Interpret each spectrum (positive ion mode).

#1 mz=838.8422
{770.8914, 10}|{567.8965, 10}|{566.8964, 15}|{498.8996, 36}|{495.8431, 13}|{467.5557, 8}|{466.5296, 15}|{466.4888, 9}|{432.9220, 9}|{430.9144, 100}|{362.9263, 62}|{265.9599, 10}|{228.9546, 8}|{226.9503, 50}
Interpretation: Reads as salt cluster ion (C12H12O24Na13+). This scan alone may not settle the call. (p = 0.66). tR 578 s.

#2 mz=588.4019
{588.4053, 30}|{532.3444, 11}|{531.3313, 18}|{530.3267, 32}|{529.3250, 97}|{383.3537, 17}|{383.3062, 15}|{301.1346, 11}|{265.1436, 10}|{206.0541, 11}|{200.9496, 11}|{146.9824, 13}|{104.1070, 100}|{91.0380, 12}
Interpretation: Tentatively the lipid LPC 21:0 (C29H60NO7P, [M+Na]+). (p = 0.55). tR 460 s.
Peak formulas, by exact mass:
- 91.0380 = C3H7O3+
- 104.1070 = C5H14NO+
- 206.0541 = C5H14NNaO4P+
- 265.1436 = C15H21O4+
- 529.3250 = C26H51NaO7P+ (C3H9N lost)
- 588.4053 = C29H60NNaO7P+ (precursor)

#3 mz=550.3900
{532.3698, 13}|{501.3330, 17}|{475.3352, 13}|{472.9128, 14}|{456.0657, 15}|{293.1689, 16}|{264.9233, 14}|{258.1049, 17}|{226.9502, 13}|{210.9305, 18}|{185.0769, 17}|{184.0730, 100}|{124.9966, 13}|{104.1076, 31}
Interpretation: Probably LPC 20:1, C28H56NO7P, as [M+H]+. (p = 0.75). tR 425 s.
Peak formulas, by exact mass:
- 104.1076 = C5H14NO+
- 501.3330 = C27H50O6P+ (CH7NO lost)
- 532.3698 = C28H55NO6P+ (H2O lost)

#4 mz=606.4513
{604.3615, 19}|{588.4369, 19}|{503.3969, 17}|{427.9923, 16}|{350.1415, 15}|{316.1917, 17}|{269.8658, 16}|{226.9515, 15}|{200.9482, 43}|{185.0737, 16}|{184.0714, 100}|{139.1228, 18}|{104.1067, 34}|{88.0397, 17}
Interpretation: Ion C32H65NO7P+, likely [M+H]+ of C32H64NO7P; structure open. tR 495 s.

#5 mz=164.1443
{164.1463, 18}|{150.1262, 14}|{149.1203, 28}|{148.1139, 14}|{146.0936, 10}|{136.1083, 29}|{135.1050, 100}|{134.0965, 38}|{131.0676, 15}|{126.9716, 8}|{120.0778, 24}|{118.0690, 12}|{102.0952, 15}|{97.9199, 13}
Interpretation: Ion C11H18N+, likely [M+H]+ of C11H17N; structure open. This scan alone may not settle the call. (p = 0.74). tR 569 s.
Peak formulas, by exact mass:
- 134.0965 = C9H12N+ (C2H6 lost)
- 150.1262 = C10H16N+ (CH2 lost)

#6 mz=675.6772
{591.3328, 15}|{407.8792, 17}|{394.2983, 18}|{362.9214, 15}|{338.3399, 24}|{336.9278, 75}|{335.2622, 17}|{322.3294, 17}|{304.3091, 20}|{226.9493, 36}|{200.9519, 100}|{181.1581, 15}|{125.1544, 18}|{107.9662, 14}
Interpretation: Ion formula probably C44H87N2O2+. This ion alone may not settle the call. Some main peaks are unassigned, so the spectrum may be mixed. tR 551 s.

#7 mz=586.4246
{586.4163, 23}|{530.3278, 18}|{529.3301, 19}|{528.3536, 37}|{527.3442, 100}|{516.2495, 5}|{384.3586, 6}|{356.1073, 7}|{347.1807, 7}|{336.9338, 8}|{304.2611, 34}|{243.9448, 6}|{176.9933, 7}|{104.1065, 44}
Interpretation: Tentatively the lipid LPC O-22:1 (C30H62NO6P, [M+Na]+). This ion alone may not settle the call. (p = 0.63). tR 466 s.
Peak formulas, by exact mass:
- 104.1065 = C5H14NO+
- 527.3442 = C27H53NaO6P+ (C3H9N lost)
- 586.4163 = C30H62NNaO6P+ (precursor)

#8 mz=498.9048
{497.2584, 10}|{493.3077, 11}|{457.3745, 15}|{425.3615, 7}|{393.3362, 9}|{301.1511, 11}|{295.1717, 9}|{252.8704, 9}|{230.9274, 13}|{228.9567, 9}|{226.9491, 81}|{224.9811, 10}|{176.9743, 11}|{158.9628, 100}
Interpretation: Likely inorganic or metal-containing ion. (p = 0.80). tR 563 s.

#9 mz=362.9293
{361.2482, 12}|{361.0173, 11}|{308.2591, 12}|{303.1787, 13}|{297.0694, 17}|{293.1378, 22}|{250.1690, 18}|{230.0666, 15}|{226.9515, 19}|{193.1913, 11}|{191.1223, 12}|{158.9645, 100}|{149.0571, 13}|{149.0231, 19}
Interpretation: Likely inorganic or metal-containing ion. This scan alone may not settle the call. (p = 0.76). tR 590 s.

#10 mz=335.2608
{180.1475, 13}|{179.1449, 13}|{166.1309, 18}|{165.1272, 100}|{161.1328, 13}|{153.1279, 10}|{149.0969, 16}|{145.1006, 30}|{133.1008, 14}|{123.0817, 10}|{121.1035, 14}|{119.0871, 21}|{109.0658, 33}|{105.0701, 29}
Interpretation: Ion formula probably C21H35O3+. (p = 0.59). tR 483 s.
Peak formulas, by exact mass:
- 105.0701 = C8H9+
- 109.0658 = C7H9O+
- 119.0871 = C9H11+
- 123.0817 = C8H11O+
- 133.1008 = C10H13+
- 145.1006 = C11H13+
- 149.0969 = C10H13O+
- 153.1279 = C10H17O+
- 161.1328 = C12H17+
- 165.1272 = C11H17O+

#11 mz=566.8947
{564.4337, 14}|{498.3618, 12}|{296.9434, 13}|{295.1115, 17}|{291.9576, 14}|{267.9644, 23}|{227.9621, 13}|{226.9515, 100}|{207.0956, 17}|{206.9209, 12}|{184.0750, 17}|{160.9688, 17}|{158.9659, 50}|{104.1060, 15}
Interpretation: Reads as salt cluster ion (C8O8F12Na5+). This scan alone may not settle the call. (p = 0.73). tR 513 s.

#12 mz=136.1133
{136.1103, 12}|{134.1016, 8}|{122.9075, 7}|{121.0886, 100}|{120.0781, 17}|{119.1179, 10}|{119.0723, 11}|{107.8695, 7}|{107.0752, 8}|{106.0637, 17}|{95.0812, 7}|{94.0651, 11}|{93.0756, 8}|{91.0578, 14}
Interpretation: Ion formula probably C9H14N+. This scan alone may not settle the call. (p = 0.81). tR 518 s.
Peak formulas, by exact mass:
- 94.0651 = C6H8N+ (C3H6 lost)
- 106.0637 = C7H8N+ (C2H6 lost)
- 136.1103 = C9H14N+ (precursor)

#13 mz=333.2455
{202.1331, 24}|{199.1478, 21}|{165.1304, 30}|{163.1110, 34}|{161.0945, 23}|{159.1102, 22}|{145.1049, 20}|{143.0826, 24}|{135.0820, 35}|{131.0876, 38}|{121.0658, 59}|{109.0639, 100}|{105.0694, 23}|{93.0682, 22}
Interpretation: Ion formula probably C21H33O3+. tR 451 s.

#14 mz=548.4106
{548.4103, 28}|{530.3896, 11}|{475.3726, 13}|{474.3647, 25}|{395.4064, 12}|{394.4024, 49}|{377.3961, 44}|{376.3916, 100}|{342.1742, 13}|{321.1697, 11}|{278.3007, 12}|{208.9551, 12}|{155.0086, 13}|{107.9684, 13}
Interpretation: Probably LPE O-24:2, C29H58NO6P, as [M+H]+. This scan alone may not settle the call. (p = 0.72). tR 500 s.
Peak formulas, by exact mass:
- 155.0086 = C3H8O5P+
- 376.3916 = C26H50N+
- 394.4024 = C26H52NO+
- 474.3647 = C26H53NO4P+ (C3H6O2 lost)
- 530.3896 = C29H57NO5P+ (H2O lost)
- 548.4103 = C29H59NO6P+ (precursor)

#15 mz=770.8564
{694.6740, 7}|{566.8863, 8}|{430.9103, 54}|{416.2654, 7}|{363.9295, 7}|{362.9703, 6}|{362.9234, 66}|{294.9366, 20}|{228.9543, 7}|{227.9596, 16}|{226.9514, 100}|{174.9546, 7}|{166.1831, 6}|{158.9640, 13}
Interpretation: Reads as salt cluster ion (C11H7O18F6Na10+). This scan alone may not settle the call. (p = 0.88). tR 595 s.

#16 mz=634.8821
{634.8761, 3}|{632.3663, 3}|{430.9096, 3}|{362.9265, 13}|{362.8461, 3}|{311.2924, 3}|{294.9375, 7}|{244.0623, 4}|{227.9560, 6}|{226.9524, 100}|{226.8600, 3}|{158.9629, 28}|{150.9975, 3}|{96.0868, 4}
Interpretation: Likely inorganic or metal-containing ion. (p = 0.80). tR 606 s.

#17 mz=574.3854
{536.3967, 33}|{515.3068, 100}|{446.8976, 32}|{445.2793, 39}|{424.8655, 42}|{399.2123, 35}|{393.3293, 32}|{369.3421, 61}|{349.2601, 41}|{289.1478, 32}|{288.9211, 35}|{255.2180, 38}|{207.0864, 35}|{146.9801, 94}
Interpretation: Composition C28H58NNaO7P+; not identified further. This scan alone may not settle the call. tR 433 s.

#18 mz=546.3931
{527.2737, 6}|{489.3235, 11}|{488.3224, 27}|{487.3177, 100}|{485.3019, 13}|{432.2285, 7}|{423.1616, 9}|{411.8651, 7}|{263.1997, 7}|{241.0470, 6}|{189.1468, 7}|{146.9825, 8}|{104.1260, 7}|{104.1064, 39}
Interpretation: Ion C27H58NNaO6P+, likely [M+Na]+ of C27H58NO6P; structure open. (p = 0.72). tR 437 s.
Peak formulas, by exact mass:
- 104.1064 = C5H14NO+
- 189.1468 = C10H21O3+
- 487.3177 = C24H49NaO6P+ (C3H9N lost)
Structure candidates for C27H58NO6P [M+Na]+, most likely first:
- Edelfosine, CCCCCCCCCCCCCCCCCCOCC(COP(=O)([O-])OCC[N+](C)(C)C)OC, p=0.46
- none of these, p=0.54

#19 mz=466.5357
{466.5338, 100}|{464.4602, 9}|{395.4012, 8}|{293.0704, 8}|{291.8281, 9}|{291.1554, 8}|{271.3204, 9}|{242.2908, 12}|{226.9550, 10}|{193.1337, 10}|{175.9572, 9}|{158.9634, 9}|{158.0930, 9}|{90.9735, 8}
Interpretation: Ion formula probably C32H68N+. This scan alone may not settle the call. tR 573 s.

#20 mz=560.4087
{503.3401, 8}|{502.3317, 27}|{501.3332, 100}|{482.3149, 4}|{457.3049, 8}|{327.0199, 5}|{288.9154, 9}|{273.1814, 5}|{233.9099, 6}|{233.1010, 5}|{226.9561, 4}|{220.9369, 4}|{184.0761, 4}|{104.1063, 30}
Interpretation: Probably LPC O-20:0, C28H60NO6P, as [M+Na]+. This scan alone may not settle the call. (p = 0.73). tR 456 s.
Peak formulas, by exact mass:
- 104.1063 = C5H14NO+
- 457.3049 = C23H47NaO5P+
- 501.3332 = C25H51NaO6P+ (C3H9N lost)
- 503.3401 = C25H53NaO6P+ (C3H7N lost)

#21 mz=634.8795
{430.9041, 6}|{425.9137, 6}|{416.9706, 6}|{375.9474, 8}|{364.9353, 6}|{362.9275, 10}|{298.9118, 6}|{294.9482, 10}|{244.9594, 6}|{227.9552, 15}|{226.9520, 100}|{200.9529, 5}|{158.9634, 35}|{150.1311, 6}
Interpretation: Likely inorganic or metal-containing ion. This scan alone may not settle the call. (p = 0.78). tR 566 s.

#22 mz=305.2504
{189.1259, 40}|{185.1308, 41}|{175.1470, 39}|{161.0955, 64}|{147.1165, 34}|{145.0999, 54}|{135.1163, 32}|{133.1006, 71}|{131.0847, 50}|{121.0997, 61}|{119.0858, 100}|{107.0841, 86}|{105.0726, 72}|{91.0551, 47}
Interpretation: Ion formula probably C20H33O2+. (p = 0.87). tR 474 s.
Peak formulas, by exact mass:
- 91.0551 = C7H7+
- 107.0841 = C8H11+
- 119.0858 = C9H11+
- 121.0997 = C9H13+
- 131.0847 = C10H11+
- 133.1006 = C10H13+
- 135.1163 = C10H15+
- 145.0999 = C11H13+
- 147.1165 = C11H15+
- 161.0955 = C11H13O+
- 175.1470 = C13H19+
- 189.1259 = C13H17O+

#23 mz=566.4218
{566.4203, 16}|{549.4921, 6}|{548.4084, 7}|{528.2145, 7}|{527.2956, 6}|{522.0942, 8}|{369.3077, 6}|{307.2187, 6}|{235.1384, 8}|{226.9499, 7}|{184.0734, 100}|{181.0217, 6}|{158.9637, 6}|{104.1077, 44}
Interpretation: Tentatively the lipid LPC 21:0 (C29H60NO7P, [M+H]+). (p = 0.58). tR 458 s.
Peak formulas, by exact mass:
- 104.1077 = C5H14NO+
- 548.4084 = C29H59NO6P+ (H2O lost)
- 566.4203 = C29H61NO7P+ (precursor)

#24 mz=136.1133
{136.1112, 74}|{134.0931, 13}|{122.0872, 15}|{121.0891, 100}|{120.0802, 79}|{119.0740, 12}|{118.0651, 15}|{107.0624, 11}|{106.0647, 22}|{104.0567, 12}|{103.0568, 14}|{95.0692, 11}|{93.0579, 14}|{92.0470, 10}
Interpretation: Composition C9H14N+; not identified further. This scan alone may not settle the call. (p = 0.92). tR 553 s.
Peak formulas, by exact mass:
- 106.0647 = C7H8N+ (C2H6 lost)
- 120.0802 = C8H10N+ (CH4 lost)
- 136.1112 = C9H14N+ (precursor)

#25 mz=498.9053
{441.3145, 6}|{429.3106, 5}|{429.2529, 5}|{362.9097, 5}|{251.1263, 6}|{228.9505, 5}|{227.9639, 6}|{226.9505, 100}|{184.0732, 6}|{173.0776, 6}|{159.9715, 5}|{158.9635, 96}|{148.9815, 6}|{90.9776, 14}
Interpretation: Likely inorganic or metal-containing ion. (p = 0.80). tR 594 s.

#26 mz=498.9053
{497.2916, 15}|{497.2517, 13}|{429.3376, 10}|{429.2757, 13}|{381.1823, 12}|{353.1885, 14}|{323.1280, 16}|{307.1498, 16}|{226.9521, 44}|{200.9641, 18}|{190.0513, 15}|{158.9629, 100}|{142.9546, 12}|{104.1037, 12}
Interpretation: Likely inorganic or metal-containing ion. This scan alone may not settle the call. (p = 0.78). tR 530 s.

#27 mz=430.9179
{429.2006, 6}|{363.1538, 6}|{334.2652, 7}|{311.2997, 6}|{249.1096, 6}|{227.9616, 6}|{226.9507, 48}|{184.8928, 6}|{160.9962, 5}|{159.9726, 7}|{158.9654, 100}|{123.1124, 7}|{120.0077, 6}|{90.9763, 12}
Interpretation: Likely inorganic or metal-containing ion. (p = 0.80). tR 593 s.

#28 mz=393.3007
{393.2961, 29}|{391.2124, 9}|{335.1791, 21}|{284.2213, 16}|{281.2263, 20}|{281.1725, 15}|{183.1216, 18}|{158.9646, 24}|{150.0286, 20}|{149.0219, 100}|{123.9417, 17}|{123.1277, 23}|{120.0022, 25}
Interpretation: Composition C22H42NaO4+; not identified further. This scan alone may not settle the call. tR 553 s.

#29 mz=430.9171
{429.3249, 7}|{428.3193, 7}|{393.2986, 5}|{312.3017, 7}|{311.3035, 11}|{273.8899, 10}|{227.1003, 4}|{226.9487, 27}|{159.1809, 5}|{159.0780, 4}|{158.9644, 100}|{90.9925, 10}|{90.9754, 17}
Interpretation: Likely inorganic or metal-containing ion. (p = 0.80). tR 557 s.

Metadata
Source given for the study: Scleractinia
MS platform: maXis
Study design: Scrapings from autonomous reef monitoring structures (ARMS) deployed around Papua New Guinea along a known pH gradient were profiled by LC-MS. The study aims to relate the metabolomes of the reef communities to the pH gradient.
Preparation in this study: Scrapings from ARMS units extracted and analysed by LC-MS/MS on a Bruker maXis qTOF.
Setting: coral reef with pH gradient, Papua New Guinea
Material: ARMS unit scrapings
Method: maXis qTOF LC-MS
Project: Papua New Guinea pH gradient ARMS
